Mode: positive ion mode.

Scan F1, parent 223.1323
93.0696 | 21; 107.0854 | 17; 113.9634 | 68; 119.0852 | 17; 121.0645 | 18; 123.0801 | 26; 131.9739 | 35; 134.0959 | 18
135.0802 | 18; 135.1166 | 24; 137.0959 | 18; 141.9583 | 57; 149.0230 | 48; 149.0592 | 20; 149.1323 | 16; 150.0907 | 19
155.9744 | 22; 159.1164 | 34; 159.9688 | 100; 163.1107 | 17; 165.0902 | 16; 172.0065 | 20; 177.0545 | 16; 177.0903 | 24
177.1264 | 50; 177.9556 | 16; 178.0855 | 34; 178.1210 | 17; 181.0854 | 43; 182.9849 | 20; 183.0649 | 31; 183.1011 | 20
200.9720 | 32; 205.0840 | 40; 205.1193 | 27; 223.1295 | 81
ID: Mass differences fit C3H6 to 181.0854, CH2O2 to 177.1264, C2H6O to 177.0903, CH2O2 + H2O to 159.1164. Low-mass fragments fit 159.1164 C12H15+, 150.0907 C9H12NO+, 149.1323 C11H17+, 137.0959 C9H13O+, 135.1166 C10H15+, 135.0802 C9H11O+, 123.0801 C8H11O+, 121.0645 C8H9O+, 119.0852 C9H11+, 107.0854 C8H11+, 93.0696 C7H9+. Retention 193 s.

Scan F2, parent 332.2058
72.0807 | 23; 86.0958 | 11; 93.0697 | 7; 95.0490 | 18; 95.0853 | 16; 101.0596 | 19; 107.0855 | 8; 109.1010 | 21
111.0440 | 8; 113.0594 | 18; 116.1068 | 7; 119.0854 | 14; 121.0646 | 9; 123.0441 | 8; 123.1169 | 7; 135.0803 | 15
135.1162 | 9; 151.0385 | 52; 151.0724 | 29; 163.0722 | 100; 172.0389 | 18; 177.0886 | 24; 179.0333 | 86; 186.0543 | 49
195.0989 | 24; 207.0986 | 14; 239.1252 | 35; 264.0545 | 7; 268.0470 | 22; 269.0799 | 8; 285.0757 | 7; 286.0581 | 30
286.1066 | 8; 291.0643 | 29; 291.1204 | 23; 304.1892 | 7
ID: Ion formula probably C16H30NO6+. Retention 195 s.

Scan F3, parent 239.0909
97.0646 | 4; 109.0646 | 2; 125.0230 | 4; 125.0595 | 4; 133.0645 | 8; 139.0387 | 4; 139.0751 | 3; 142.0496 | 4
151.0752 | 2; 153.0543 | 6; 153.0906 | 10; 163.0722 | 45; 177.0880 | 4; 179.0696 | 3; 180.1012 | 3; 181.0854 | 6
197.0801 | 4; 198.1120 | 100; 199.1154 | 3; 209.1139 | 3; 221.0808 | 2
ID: Composition C12H15O5+; not identified further. This scan alone may not settle the call. Much of the strong signal is not assigned to this ion. Retention 196 s.

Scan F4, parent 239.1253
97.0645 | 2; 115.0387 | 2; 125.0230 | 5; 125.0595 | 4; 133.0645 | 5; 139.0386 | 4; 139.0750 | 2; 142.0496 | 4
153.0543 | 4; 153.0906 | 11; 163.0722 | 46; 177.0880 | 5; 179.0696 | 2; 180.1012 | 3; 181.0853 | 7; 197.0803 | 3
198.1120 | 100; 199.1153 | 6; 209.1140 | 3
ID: Ion formula probably C11H20NaO4+. Another ion of the same compound would help confirm this. Much of the strong signal is not assigned to this ion. Retention 197 s.

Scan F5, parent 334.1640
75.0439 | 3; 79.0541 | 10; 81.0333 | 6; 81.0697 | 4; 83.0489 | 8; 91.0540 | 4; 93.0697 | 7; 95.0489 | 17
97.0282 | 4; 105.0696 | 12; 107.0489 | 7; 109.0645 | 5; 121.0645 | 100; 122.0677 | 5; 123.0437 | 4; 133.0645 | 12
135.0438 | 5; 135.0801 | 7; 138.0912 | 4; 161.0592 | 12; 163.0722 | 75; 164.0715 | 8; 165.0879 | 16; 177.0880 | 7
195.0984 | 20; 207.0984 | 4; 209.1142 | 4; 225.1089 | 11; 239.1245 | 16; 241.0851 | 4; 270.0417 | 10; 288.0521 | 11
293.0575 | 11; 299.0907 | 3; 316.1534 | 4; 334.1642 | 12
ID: Ion formula probably C18H24NO5+. Retention 198 s.
Peak assignments: 79.0541 = C6H7+; 81.0333 = C5H5O+; 83.0489 = C5H7O+; 91.0540 = C7H7+; 93.0697 = C7H9+; 95.0489 = C6H7O+; 97.0282 = C5H5O2+; 105.0696 = C8H9+; 107.0489 = C7H7O+; 109.0645 = C7H9O+; 121.0645 = C8H9O+; 123.0437 = C7H7O2+; 133.0645 = C9H9O+; 135.0438 = C8H7O2+; 135.0801 = C9H11O+; 161.0592 = C10H9O2+; 241.0851 = C15H13O3+ (C3H11NO2 lost); 334.1642 = precursor

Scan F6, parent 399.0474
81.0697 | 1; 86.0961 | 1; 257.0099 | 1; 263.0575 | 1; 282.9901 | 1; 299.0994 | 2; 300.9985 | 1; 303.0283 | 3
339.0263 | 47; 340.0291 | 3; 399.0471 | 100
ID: Ion formula probably C15H18Cl2N2NaO5+. Another ion of the same compound would help confirm this. Retention 198 s.
Peak assignments: 299.0994 = C14H16N2NaO4+ (CH2Cl2O lost); 303.0283 = C12H13Cl2N2O3+ (C3H5NaO2 lost); 339.0263 = C13H14Cl2N2NaO3+ (C2H4O2 lost); 399.0471 = precursor

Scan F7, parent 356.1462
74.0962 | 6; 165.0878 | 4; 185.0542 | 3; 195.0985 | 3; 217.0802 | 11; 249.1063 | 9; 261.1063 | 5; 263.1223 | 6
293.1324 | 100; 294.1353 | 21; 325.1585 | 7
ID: Composition C18H23NNaO5+; not identified further. Another ion of the same compound would help confirm this. Much of the strong signal is not assigned to this ion. Retention 198 s.

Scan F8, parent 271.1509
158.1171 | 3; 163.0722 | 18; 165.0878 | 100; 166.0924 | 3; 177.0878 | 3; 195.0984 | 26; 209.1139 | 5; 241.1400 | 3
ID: Ion formula probably C12H24NaO5+. Another ion of the same compound would help confirm this. Retention 199 s.
Peak assignments: 165.0878 = C8H14NaO2+; 195.0984 = C9H16NaO3+ (C3H8O2 lost); 209.1139 = C10H18NaO3+ (C2H6O2 lost)

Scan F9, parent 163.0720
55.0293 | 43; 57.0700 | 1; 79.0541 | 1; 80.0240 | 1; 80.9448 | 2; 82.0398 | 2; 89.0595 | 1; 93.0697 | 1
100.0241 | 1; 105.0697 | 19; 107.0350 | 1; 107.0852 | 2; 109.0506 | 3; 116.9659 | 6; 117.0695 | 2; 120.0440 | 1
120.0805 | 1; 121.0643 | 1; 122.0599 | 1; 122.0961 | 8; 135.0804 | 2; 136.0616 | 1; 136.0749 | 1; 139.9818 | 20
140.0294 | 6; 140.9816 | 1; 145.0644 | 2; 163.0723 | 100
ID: Low-mass fragments fit 109.0506 C4H5N4+, 82.0398 C3H4N3+, 55.0293 C2H3N2+. Retention 199 s.

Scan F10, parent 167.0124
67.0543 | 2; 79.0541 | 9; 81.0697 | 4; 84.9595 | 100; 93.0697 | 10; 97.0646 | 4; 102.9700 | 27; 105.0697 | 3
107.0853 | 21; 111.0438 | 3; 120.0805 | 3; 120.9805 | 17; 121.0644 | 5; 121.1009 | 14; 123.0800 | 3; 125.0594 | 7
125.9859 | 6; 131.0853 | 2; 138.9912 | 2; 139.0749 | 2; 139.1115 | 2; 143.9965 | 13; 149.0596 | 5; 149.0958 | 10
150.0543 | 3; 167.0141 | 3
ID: Reads as inorganic or metal-containing ion. This scan alone may not settle the call. Retention 199 s.

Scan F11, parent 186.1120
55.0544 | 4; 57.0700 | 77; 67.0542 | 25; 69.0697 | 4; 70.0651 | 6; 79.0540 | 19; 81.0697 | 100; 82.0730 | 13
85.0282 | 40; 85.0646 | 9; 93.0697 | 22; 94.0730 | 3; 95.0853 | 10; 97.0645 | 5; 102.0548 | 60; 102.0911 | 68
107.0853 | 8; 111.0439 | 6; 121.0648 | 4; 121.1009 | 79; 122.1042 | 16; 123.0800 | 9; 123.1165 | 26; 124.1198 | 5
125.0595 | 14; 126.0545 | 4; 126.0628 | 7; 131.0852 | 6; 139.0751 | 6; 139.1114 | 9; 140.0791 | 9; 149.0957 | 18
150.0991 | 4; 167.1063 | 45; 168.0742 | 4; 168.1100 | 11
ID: Likely formula C9H15NO3 ([M+H]+, ion C9H16NO3+). Retention 201 s.
Structure candidates for C9H15NO3 [M+H]+, most likely first: 0.07 CC(=O)CC(=O)NC(=O)CC(C)C (in silico); 0.06 2-methyl-N-(3-oxobutanoyl)butanamide, CCC(C)C(=O)NC(=O)CC(C)=O; 0.04 N-(3-oxobutanoyl)pentanamide, CCCCC(=O)NC(=O)CC(C)=O; 0.83 other
Peak assignments: 57.0700 = C4H9+; 67.0542 = C5H7+; 69.0697 = C5H9+; 70.0651 = C4H8N+; 79.0540 = C6H7+; 81.0697 = C6H9+; 85.0282 = C4H5O2+; 85.0646 = C5H9O+; 93.0697 = C7H9+ (C2H7NO3 lost); 95.0853 = C7H11+ (C2H5NO3 lost); 97.0645 = C6H9O+ (C3H7NO2 lost); 102.0548 = C4H8NO2+ (C5H8O lost); 102.0911 = C5H12NO+ (C4H4O2 lost); 107.0853 = C8H11+ (CH5NO3 lost); 111.0439 = C6H7O2+ (C3H9NO lost); 123.0800 = C8H11O+ (CH5NO2 lost); 125.0595 = C7H9O2+ (C2H7NO lost); 139.0751 = C8H11O2+ (CH5NO lost)

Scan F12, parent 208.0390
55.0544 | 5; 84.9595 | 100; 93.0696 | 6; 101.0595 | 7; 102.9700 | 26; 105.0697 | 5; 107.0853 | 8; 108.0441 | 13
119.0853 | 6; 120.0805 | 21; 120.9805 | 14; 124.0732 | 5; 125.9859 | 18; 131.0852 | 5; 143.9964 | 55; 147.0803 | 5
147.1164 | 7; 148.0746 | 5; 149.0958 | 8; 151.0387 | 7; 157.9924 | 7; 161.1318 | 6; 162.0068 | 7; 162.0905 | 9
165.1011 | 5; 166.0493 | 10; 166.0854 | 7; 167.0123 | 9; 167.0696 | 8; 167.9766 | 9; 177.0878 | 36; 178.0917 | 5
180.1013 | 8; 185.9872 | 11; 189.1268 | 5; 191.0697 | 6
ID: Low-mass fragments fit 55.0544 C4H7+. Retention 201 s.

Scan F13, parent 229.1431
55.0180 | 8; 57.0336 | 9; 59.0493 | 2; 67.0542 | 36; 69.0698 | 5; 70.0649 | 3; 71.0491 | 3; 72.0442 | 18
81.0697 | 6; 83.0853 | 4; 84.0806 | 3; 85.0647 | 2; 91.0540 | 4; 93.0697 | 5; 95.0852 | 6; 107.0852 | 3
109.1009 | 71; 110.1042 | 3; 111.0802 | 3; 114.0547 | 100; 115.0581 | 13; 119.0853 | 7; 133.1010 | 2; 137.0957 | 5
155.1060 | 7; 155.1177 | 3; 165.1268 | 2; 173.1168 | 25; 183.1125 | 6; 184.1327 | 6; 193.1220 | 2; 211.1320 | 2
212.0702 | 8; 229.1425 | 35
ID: Likely formula C12H20O4 ([M+H]+, ion C12H21O4+). This scan alone may not settle the call. Retention 202 s.
Peak assignments: 55.0180 = C3H3O+; 57.0336 = C3H5O+; 67.0542 = C5H7+; 69.0698 = C5H9+; 81.0697 = C6H9+; 83.0853 = C6H11+; 93.0697 = C7H9+; 95.0852 = C7H11+; 109.1009 = C8H13+; 119.0853 = C9H11+; 137.0957 = C9H13O+ (C3H8O3 lost); 155.1060 = C9H15O2+ (C3H6O2 lost); 173.1168 = C9H17O3+ (C3H4O lost); 229.1425 = precursor

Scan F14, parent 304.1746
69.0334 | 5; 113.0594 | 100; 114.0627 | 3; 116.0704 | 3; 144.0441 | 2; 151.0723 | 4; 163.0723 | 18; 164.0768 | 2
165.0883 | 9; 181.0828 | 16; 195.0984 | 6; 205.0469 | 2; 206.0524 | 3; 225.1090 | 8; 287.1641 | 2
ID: Tentatively C=C(C)C(=O)OCCOCCOCCOC(=O)C(=C)C (C14H22O6, [M+NH4]+). Retention 202 s.
Structure candidates for C14H22O6 [M+NH4]+, most likely first: 0.59 C=C(C)C(=O)OCCOCCOCCOC(=O)C(=C)C; 0.03 C=C(C)C(=O)OCCOC(C)OCCOC(=O)C(=C)C; 0.38 other
Peak assignments: 69.0334 = C4H5O+; 113.0594 = C6H9O2+

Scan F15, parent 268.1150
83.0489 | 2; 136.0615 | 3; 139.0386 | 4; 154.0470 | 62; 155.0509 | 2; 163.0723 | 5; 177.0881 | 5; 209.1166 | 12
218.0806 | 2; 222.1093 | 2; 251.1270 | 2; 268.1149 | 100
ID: Tentative formulas, best first: C11H17F3NO3+ (score 0.17, explains 66%). Retention 203 s.

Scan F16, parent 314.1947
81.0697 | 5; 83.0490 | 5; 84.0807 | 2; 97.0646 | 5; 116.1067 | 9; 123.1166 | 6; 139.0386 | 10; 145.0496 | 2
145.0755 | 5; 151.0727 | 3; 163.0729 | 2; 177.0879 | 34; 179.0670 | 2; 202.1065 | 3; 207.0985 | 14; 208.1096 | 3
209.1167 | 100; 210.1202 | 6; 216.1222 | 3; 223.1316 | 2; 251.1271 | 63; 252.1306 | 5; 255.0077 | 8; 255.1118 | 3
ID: Likely formula C16H24O5 ([M+NH4]+, ion C16H28NO5+). Retention 203 s.
Peak assignments: 81.0697 = C6H9+; 83.0490 = C5H7O+; 97.0646 = C6H9O+; 123.1166 = C9H15+; 139.0386 = C7H7O3+; 209.1167 = C12H17O3+; 251.1271 = C14H19O4+ (C2H9NO lost)

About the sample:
Organism or sample type: Alternaria
Mass spectrometer: Q Exactive
Run details: material: fungal culture extract; time: 3 weeks; method: C18 reverse phase, positive ESI, Q Exactive; extract: ethyl acetate
Project: Chemical and Genetic Fungal Diversity
